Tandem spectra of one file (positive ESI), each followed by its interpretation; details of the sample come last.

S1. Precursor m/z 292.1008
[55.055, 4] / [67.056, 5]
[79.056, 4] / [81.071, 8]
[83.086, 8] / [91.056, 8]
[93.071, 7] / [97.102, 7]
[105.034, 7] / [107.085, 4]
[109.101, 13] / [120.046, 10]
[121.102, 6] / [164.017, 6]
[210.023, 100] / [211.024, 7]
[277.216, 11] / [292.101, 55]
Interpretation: Low-mass fragments fit 121.102 C9H13+, 109.101 C8H13+, 97.102 C7H13+, 93.071 C7H9+, 83.086 C6H11+, 81.071 C6H9+. Candidate ion formulas, none certain: C15H18NO3S+ (60% of fragment height); C9H19NNaO8+ (60% of fragment height). tR 493 s.

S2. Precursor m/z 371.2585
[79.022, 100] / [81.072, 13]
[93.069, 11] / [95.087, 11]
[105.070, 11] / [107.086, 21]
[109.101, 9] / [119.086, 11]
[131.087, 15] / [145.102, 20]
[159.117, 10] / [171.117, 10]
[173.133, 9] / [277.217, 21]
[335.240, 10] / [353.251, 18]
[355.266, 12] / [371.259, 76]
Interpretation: Low-mass fragments fit 173.133 C13H17+, 159.117 C12H15+, 145.102 C11H13+, 131.087 C10H11+, 119.086 C9H11+, 107.086 C8H11+, 105.070 C8H9+. tR 495 s.

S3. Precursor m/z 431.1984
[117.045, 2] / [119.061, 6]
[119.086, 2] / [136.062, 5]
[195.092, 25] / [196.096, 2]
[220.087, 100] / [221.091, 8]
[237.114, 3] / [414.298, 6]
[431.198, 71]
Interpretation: Tentatively 2-N,2-N,4-N,6-N-tetraphenyl-1,3,5-triazine-2,4,6-triamine, c1ccc(Nc2nc(Nc3ccccc3)nc(N(c3ccccc3)c3ccccc3)n2)cc1 (C27H22N6, [M+H]+). (p = 0.64). tR 502 s.
Peaks: 119.061 = C7H7N2+; 136.062 = C5H6N5+; 195.092 = C13H11N2+; 220.087 = C14H10N3+; 431.198 = C27H23N6+ precursor
Ranked candidates for C27H22N6 [M+H]+: 2-N,2-N,4-N,6-N-tetraphenyl-1,3,5-triazine-2,4,6-triamine, c1ccc(Nc2nc(Nc3ccccc3)nc(N(c3ccccc3)c3ccccc3)n2)cc1 0.64; none of these 0.36

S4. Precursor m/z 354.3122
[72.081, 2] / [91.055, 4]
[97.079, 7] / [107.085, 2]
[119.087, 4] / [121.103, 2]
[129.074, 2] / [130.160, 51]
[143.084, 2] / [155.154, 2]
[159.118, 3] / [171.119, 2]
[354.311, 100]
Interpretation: Low-mass fragments fit 130.160 C8H20N+, 119.087 C9H11+, 91.055 C7H7+. Candidate ion formulas, none certain: C20H40N3O2+ (49% of fragment height). tR 502 s.

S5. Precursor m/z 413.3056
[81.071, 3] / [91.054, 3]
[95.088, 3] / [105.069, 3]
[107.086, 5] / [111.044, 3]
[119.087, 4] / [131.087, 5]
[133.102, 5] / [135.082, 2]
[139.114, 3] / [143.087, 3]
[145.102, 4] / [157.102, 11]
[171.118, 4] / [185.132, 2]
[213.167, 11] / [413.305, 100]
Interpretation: The ion is C27H41O3+. (p = 0.94). tR 506 s.
Peaks: 81.071 = C6H9+; 91.054 = C7H7+; 107.086 = C8H11+; 111.044 = C6H7O2+; 119.087 = C9H11+; 131.087 = C10H11+; 133.102 = C10H13+; 135.082 = C9H11O+; 143.087 = C11H11+; 145.102 = C11H13+; 157.102 = C12H13+; 171.118 = C13H15+; 185.132 = C14H17+; 413.305 = C27H41O3+ precursor

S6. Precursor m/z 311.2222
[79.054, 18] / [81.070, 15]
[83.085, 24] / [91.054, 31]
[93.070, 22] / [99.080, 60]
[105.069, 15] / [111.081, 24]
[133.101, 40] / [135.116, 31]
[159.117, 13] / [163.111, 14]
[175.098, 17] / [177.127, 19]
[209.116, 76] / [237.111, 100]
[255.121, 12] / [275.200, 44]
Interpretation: The ion is C18H31O4+. (p = 0.97). tR 511 s.
Peaks: 79.054 = C6H7+; 81.070 = C6H9+; 83.085 = C6H11+; 91.054 = C7H7+; 93.070 = C7H9+; 99.080 = C6H11O+; 105.069 = C8H9+; 111.081 = C7H11O+; 133.101 = C10H13+ (C8H18O4 lost); 135.116 = C10H15+ (C8H16O4 lost); 159.117 = C12H15+ (C6H16O4 lost); 175.098 = C8H15O4+ (C10H16 lost); 177.127 = C12H17O+ (C6H14O3 lost)

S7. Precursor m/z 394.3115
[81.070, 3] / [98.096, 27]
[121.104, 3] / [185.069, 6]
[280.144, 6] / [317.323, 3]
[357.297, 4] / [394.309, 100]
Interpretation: Candidate ion formulas, none certain: C27H40NO+ (40% of fragment height). If right, neutral C27H39NO, [M+H]+. If C27H40NO+: peaks explained: 98.096 C6H12N+, 81.070 C6H9+. tR 512 s.

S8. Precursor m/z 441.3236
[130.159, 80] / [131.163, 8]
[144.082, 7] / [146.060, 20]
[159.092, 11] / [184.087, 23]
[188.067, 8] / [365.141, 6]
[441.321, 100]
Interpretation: Low-mass fragments fit 159.092 C10H11N2+, 130.159 C8H20N+. tR 512 s.

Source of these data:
Acquired on: ESI-qQTOF Impact II
Preparation in this study: Ethyl acetate extraction of 100 ml cultures, resuspended in DMSO; UPLC BEH C18 with water/acetonitrile gradient, Bruker Impact II qTOF, positive mode, data-dependent MS/MS.
Extract: ethyl acetate crude extract
Run type: medium control
Medium: A1 medium
Method: positive mode LC-MS/MS
Dataset: Streptomyces sp. BRA-346 HeterologousExpression
MassIVE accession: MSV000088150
